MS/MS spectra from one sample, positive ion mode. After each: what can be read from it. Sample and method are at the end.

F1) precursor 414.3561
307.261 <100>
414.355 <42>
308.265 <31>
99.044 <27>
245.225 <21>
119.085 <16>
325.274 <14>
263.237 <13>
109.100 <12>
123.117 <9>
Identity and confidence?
Best ion formula, uncertain: C24H48NO4+. Much of the strong signal is not assigned to this ion. Eluted at 427 s.

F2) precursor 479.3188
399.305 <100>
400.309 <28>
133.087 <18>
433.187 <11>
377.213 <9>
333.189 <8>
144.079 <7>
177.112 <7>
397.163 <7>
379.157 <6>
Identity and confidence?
Best ion formula, uncertain: C33H40N3+. What was isolated is the M+1 isotope of that ion. Eluted at 511 s.

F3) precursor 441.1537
318.085 <100> <C18H12N3O3+>
319.091 <14>
336.094 <13> <C18H14N3O4+>
219.090 <10>
247.085 <6>
248.083 <5> <C15H10N3O+>
218.078 <4>
Best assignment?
C25H21N4O4+; most likely C25H20N4O4 as [M+H]+. No structure assigned. Estimated probability 0.80. Eluted at 465 s.
Possible structures for C25H20N4O4 [M+H]+ (probability): COc1ccccc1NC(=O)c1cc2ccccc2c(N=Nc2ccc(C(N)=O)cc2)c1O 0.35 | none of these 0.65

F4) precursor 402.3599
283.265 <100> <C18H35O2+>
284.266 <46>
402.358 <17> <C23H48NO4+ (precursor)>
283.815 <4>
285.268 <4>
Identity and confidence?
[M]+ of C23H48NO4; probably 2-hexadecanoyloxyethyl-bis(2-hydroxyethyl)-methylazanium, CCCCCCCCCCCCCCCC(=O)OCC[N+](C)(CCO)CCO or a near isomer. Estimated probability 0.70. Eluted at 491 s.
Possible structures (probability): 2-hexadecanoyloxyethyl-bis(2-hydroxyethyl)-methylazanium, CCCCCCCCCCCCCCCC(=O)OCC[N+](C)(CCO)CCO as [M]+ 0.70 | 2-[2-[2-(methylamino)ethoxy]ethoxy]ethyl hexadecanoate, CCCCCCCCCCCCCCCC(=O)OCCOCCOCCNC as [M+H]+ 0.03 | none of these 0.27

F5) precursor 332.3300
240.267 <100> <C16H34N+ (C7H8 lost)>
332.329 <93> <C23H42N+ (precursor)>
91.055 <20> <C7H7+>
241.268 <10>
92.055 <6>
What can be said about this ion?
Tentatively dodecyl-[(4-ethylphenyl)methyl]-dimethylazanium, CCCCCCCCCCCC[N+](C)(C)Cc1ccc(CC)cc1 or a related isomer (C23H42N, [M]+). A better scan would help confirm this. Estimated probability 0.54. Eluted at 507 s.
Possible structures for C23H42N [M]+ (probability): dodecyl-[(4-ethylphenyl)methyl]-dimethylazanium, CCCCCCCCCCCC[N+](C)(C)Cc1ccc(CC)cc1 0.54 | none of these 0.46

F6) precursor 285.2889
240.231 <100> <C15H30NO+ (C2H7N lost)>
241.232 <18>
183.173 <8> <C12H23O+>
285.290 <7> <C17H37N2O+ (precursor)>
214.252 <5> <C14H32N+ (C3H5NO lost)>
120.101 <3>
Identity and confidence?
[M+H]+ of C17H36N2O; probably N-[3-(Dimethylamino)propyl]dodecanamide, CCCCCCCCCCCC(=O)NCCCN(C)C or a near isomer. Estimated probability 0.90. Eluted at 387 s.
Possible structures for C17H36N2O [M+H]+ (probability): N-[3-(Dimethylamino)propyl]dodecanamide, CCCCCCCCCCCC(=O)NCCCN(C)C 0.90 | none of these 0.10

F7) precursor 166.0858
120.081 <100> <C8H10N+ (CH2O2 lost)>
103.055 <95> <C8H7+ (CH5NO2 lost)>
104.059 <16>
121.083 <10>
91.055 <10> <C7H7+ (C2H5NO2 lost)>
118.064 <6> <C8H8N+ (CH4O2 lost)>
93.070 <5> <C7H9+ (C2H3NO2 lost)>
102.046 <5>
119.077 <3>
Identity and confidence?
Tentatively Phenylalanine, NC(Cc1ccccc1)C(=O)O (C9H11NO2, [M+H]+). Estimated probability 0.67. Eluted at 64 s.
Possible structures for C9H11NO2 [M+H]+ (probability): Phenylalanine, NC(Cc1ccccc1)C(=O)O 0.67 | none of these 0.33

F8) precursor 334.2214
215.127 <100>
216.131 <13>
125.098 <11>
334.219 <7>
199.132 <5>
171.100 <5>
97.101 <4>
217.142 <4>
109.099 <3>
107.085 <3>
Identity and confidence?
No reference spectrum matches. Candidate ion formulas, none certain: C16H32NO6+ (score 0.56, explains 70%). If C16H32NO6+: peaks explained: 215.127 C11H19O4+, 199.132 C11H19O3+, 171.100 C9H15O3+. Eluted at 236 s.

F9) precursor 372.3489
283.265 <100> <C18H35O2+ (C4H11NO lost)>
284.266 <44>
372.347 <19> <C22H46NO3+ (precursor)>
283.815 <4>
285.269 <4>
Identity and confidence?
Tentatively 2-hexadecanoyloxyethyl-(2-hydroxyethyl)-dimethylazanium, CCCCCCCCCCCCCCCC(=O)OCC[N+](C)(C)CCO or a related isomer (C22H46NO3, [M]+). Likely class: Organonitrogen compounds. Estimated probability 0.63. Eluted at 498 s.
Possible structures for C22H46NO3 [M]+ (probability): 2-hexadecanoyloxyethyl-(2-hydroxyethyl)-dimethylazanium, CCCCCCCCCCCCCCCC(=O)OCC[N+](C)(C)CCO 0.63 | none of these 0.37

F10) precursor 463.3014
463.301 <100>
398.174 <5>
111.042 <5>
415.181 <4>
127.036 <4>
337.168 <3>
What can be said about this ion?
Best ion formula, uncertain: C25H44NaO6+. Another ion of the same compound would help confirm this. Eluted at 515 s.

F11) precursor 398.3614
309.278 <100> <C20H37O2+ (C4H11NO lost)>
310.281 <19>
398.361 <10> <C24H48NO3+ (precursor)>
Identity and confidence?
Tentatively CCCCCCCCC=CCCCCCCCC(=O)OCC[N+](C)(C)CCO or a related isomer (C24H48NO3, [M]+). Estimated probability 0.58. Eluted at 511 s.
Possible structures for C24H48NO3 [M]+ (probability): CCCCCCCCC=CCCCCCCCC(=O)OCC[N+](C)(C)CCO 0.58 | none of these 0.42

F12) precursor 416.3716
297.277 <100> <C19H37O2+>
298.280 <24>
416.367 <13>
309.279 <5>
299.286 <4>
132.101 <3>
What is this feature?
Best ion formula, uncertain: C24H50NO4+. Estimated probability 0.75. Eluted at 508 s.
Possible structures for C24H50NO4 [M]+ (probability): CCCCCCCCCCCCCCCCC(=O)OCC[N+](C)(CCO)CCO (in silico) 0.11 | none of these 0.89

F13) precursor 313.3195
268.261 <100> <C17H34NO+ (C2H7N lost)>
269.266 <14>
313.319 <13> <C19H41N2O+ (precursor)>
123.114 <3>
270.272 <3>
Best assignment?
[M+H]+ of C19H40N2O; probably N-[3-(dimethylamino)propyl]tetradecanamide, CCCCCCCCCCCCCC(=O)NCCCN(C)C or a near isomer. Likely class: Fatty Acyls. Estimated probability 0.81. Eluted at 433 s.
Possible structures for C19H40N2O [M+H]+ (probability): N-[3-(dimethylamino)propyl]tetradecanamide, CCCCCCCCCCCCCC(=O)NCCCN(C)C 0.81 | none of these 0.19

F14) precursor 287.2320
184.169 <100> <C11H22NO+ (*CCCNC(=O)CCCCCCC)>
127.111 <16> <C8H15O+ (*C(=O)CCCCCCC)>
185.172 <12>
109.098 <3>
Annotation?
[M+H]+ of C15H30N2O3, probably carboxymethyl-dimethyl-[3-(octanoylamino)propyl]azanium, CCCCCCCC(=O)NCCC[N+](C)(C)CC(=O)[O-]. Estimated probability 0.82. Eluted at 278 s.
Possible structures for C15H30N2O3 [M+H]+ (probability): carboxymethyl-dimethyl-[3-(octanoylamino)propyl]azanium, CCCCCCCC(=O)NCCC[N+](C)(C)CC(=O)[O-] 0.82 | none of these 0.18

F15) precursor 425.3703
322.309 <100> <C21H40NO+>
323.312 <30>
307.261 <7> <C20H35O2+>
324.317 <5>
What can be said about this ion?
Tentatively CCCCCCCCC=CCCCCCCCC(=O)NCCC[N+](C)(C)CC(=O)[O-] or a related isomer (C25H48N2O3, [M+H]+). Estimated probability 0.69. Eluted at 482 s.
Possible structures for C25H48N2O3 [M+H]+ (probability): CCCCCCCCC=CCCCCCCCC(=O)NCCC[N+](C)(C)CC(=O)[O-] 0.69 | none of these 0.31

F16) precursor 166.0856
120.081 <100> <C8H10N+ (CH2O2 lost)>
103.055 <92> <C8H7+ (CH5NO2 lost)>
104.058 <14>
121.084 <8>
91.057 <7>
119.073 <7>
93.069 <5> <C7H9+ (C2H3NO2 lost)>
102.048 <4>
118.064 <4>
Best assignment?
Tentatively Phenylalanine, NC(Cc1ccccc1)C(=O)O (C9H11NO2, [M+H]+). Estimated probability 0.67. Eluted at 85 s.
Possible structures for C9H11NO2 [M+H]+ (probability): Phenylalanine, NC(Cc1ccccc1)C(=O)O 0.67 | none of these 0.33

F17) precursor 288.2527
227.200 <100> <C14H27O2+ (C2H7NO lost)>
106.086 <25> <C4H12NO2+>
228.202 <14>
95.087 <4>
107.087 <4>
Identity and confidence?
Tentatively Lauryl diethanolamide, CCCCCCCCCCCC(=O)N(CCO)CCO or a related isomer (C16H33NO3, [M+H]+). Estimated probability 0.56. Eluted at 402 s.
Possible structures for C16H33NO3 [M+H]+ (probability): Lauryl diethanolamide, CCCCCCCCCCCC(=O)N(CCO)CCO 0.56 | 2-(2-hydroxyethylamino)ethyl dodecanoate, CCCCCCCCCCCC(=O)OCCNCCO 0.07 | none of these 0.37

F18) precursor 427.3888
324.325 <100> <C21H42NO+>
325.328 <19>
309.277 <12> <C20H37O2+>
Identity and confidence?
Tentatively carboxymethyl-dimethyl-[3-(octadecanoylamino)propyl]azanium, CCCCCCCCCCCCCCCCCC(=O)NCCC[N+](C)(C)CC(=O)[O-] or a related isomer (C25H50N2O3, [M+H]+). Estimated probability 0.69. Eluted at 517 s.
Possible structures for C25H50N2O3 [M+H]+ (probability): carboxymethyl-dimethyl-[3-(octadecanoylamino)propyl]azanium, CCCCCCCCCCCCCCCCCC(=O)NCCC[N+](C)(C)CC(=O)[O-] 0.69 | CC(C)CCCCCCCCCCCCCCC(=O)NCCC[N+](C)(C)CC(=O)[O-] 0.06 | none of these 0.25

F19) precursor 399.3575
296.294 <100> <C19H38NO+>
297.297 <18>
281.246 <7> <C18H33O2+>
Which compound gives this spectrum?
[M+H]+ of C23H46N2O3; probably pendecamaine, CCCCCCCCCCCCCCCC(=O)NCCC[N+](C)(C)CC(=O)[O-] or a near isomer. Estimated probability 0.80. Eluted at 471 s.
Possible structures for C23H46N2O3 [M+H]+ (probability): pendecamaine, CCCCCCCCCCCCCCCC(=O)NCCC[N+](C)(C)CC(=O)[O-] 0.80 | none of these 0.20

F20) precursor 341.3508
296.293 <100> <C19H38NO+ (C2H7N lost)>
297.294 <19>
341.354 <15> <C21H45N2O+ (precursor)>
123.117 <4> <C9H15+>
What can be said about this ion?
C21H45N2O+; most likely C21H44N2O as [M+H]+. No structure assigned. A better scan would help confirm this. Estimated probability 0.90. Eluted at 478 s.
Possible structures for C21H44N2O [M+H]+ (probability): N-[3-(dimethylamino)propyl]hexadecanamide, CCCCCCCCCCCCCCCC(=O)NCCCN(C)C 0.41 | N-[2-(dimethylamino)ethyl]-N-methylhexadecanamide, CCCCCCCCCCCCCCCC(=O)N(C)CCN(C)C 0.04 | N-[2-(dimethylamino)ethyl]heptadecanamide, CCCCCCCCCCCCCCCCC(=O)NCCN(C)C 0.04 | none of these 0.51

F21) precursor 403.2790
270.241 <100> <C16H32NO2+>
271.244 <13>
160.039 <8> <C9H6NO2+>
283.105 <7>
226.215 <4>
What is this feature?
Best ion formula, uncertain: C20H39N2O6+. Estimated probability 0.52. Eluted at 367 s.
Possible structures for C20H38N2O6 [M+H]+ (probability): CCCCCCCCCCCC(=O)N(CCO)CCN(CC(=O)O)CC(=O)O 0.43 | none of these 0.57

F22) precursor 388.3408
283.261 <100> <C18H35O2+>
132.101 <56> <C6H14NO2+>
284.262 <24>
388.337 <13>
150.110 <10>
114.091 <7> <C6H12NO+>
255.226 <6>
133.105 <5>
370.334 <5> <C22H44NO3+ (H2O lost)>
Best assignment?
[M+H]+ of C22H45NO4; probably 2-[bis(2-hydroxyethyl)amino]ethyl hexadecanoate, CCCCCCCCCCCCCCCC(=O)OCCN(CCO)CCO or a near isomer. Estimated probability 0.71. Eluted at 487 s.
Possible structures for C22H45NO4 [M+H]+ (probability): 2-[bis(2-hydroxyethyl)amino]ethyl hexadecanoate, CCCCCCCCCCCCCCCC(=O)OCCN(CCO)CCO 0.71 | none of these 0.29

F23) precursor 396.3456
307.262 <100> <C20H35O2+ (C4H11NO lost)>
308.266 <30>
396.346 <26> <C24H46NO3+ (precursor)>
95.086 <14> <C7H11+>
296.295 <9> <C19H38NO+>
109.101 <5> <C8H13+>
309.268 <4>
107.090 <4>
149.100 <4>
Which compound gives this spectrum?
Best ion formula, uncertain: C24H46NO3+. Estimated probability 0.63. Eluted at 486 s.
Possible structures for C24H46NO3 [M]+ (probability): CCCCCC=CCC=CCCCCCCCC(=O)OCC[N+](C)(C)CCO (in silico) 0.16 | none of these 0.84

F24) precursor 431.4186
326.340 <100> <C21H44NO+>
146.117 <63> <C7H16NO2+>
298.307 <36> <C19H40NO+>
327.342 <28>
431.415 <26>
118.086 <19> <C5H12NO2+>
299.308 <12>
119.086 <11> <C9H11+>
268.258 <10>
298.272 <7>
What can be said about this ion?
[M+H]+ of C25H54N2O3; probably CCCCCCCCCCCCCCCCN(CCO)CCCN(CCO)CCO or a near isomer. Estimated probability 0.72. Eluted at 424 s.
Possible structures for C25H54N2O3 [M+H]+ (probability): CCCCCCCCCCCCCCCCN(CCO)CCCN(CCO)CCO 0.72 | none of these 0.28

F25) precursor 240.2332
240.231 <100> <C15H30NO+ (precursor)>
183.172 <18> <C12H23O+ (C3H7N lost)>
184.180 <5>
159.054 <4>
109.103 <4> <C8H13+>
165.161 <4>
130.997 <4>
95.085 <3> <C7H11+>
Annotation?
Best ion formula, uncertain: C15H30NO+. A better scan would help confirm this. Estimated probability 0.89. Eluted at 379 s.

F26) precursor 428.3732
309.279 <100> <C20H37O2+>
310.281 <21>
428.372 <10> <C25H50NO4+ (precursor)>
What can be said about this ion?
Tentatively CCCCCCCCC=CCCCCCCCC(=O)OCC[N+](C)(CCO)CCO or a related isomer (C25H50NO4, [M]+). Estimated probability 0.59. Eluted at 500 s.
Possible structures for C25H50NO4 [M]+ (probability): CCCCCCCCC=CCCCCCCCC(=O)OCC[N+](C)(CCO)CCO 0.59 | none of these 0.41

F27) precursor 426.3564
307.262 <100> <C20H35O2+>
332.103 <38>
308.262 <22>
426.354 <22> <C25H48NO4+ (precursor)>
184.038 <17>
259.081 <9>
109.105 <9>
123.116 <9> <C9H15+>
287.085 <8>
Which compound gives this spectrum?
Best ion formula, uncertain: C25H48NO4+. Estimated probability 0.63. Eluted at 479 s.

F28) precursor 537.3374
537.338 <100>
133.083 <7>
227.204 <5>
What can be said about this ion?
Best ion formula, uncertain: C28H50NaO8+. A better scan would help confirm this. Eluted at 482 s.

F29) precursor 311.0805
156.076 <100> <C6H10N3O2+ (*Nc1cc(OC)nc(OC)n1)>
156.010 <50> <C6H6NO2S+ (*S(=O)(=O)c1ccc(N)cc1)>
108.045 <45> <C6H6NO+>
245.102 <18> <C12H13N4O2+ (H2O2S lost)>
311.080 <16> <C12H15N4O4S+ (precursor)>
173.060 <15>
154.060 <13> <C6H8N3O2+ (*Nc1cc(OC)nc(OC)n1)>
155.069 <12> <C8H11O3+>
218.022 <12> <C6H8N3O4S+ (*S(=O)(=O)Nc1cc(OC)nc(OC)n1)>
230.077 <9>
Identity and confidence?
[M+H]+ of C12H14N4O4S, probably Sulfadimethoxine, COc1cc(NS(=O)(=O)c2ccc(N)cc2)nc(OC)n1. Likely class: Benzene and substituted derivatives. Estimated probability 0.78. Eluted at 296 s.
Possible structures for C12H14N4O4S [M+H]+ (probability): Sulfadimethoxine, COc1cc(NS(=O)(=O)c2ccc(N)cc2)nc(OC)n1 0.78 | sulphamoprine, COc1cc(OC)nc(NS(=O)(=O)c2ccc(N)cc2)n1 0.09 | Sulfadoxine, COc1ncnc(NS(=O)(=O)c2ccc(N)cc2)c1OC 0.05 | none of these 0.08

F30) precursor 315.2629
212.200 <100> <C13H26NO+>
155.142 <12> <C10H19O+>
213.204 <11>
Annotation?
Tentatively 2-[3-(decanoylamino)propyl-dimethylazaniumyl]acetate, CCCCCCCCCC(=O)NCCC[N+](C)(C)CC(=O)[O-] (C17H34N2O3, [M+H]+). Estimated probability 0.54. Eluted at 333 s.
Possible structures for C17H34N2O3 [M+H]+ (probability): 2-[3-(decanoylamino)propyl-dimethylazaniumyl]acetate, CCCCCCCCCC(=O)NCCC[N+](C)(C)CC(=O)[O-] 0.54 | none of these 0.46

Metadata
Source given for the study: Homo sapiens
Mass spectrometer: maXis
Material: child mattress dust
Health: no asthma
Data set: Mattress Dust
Repository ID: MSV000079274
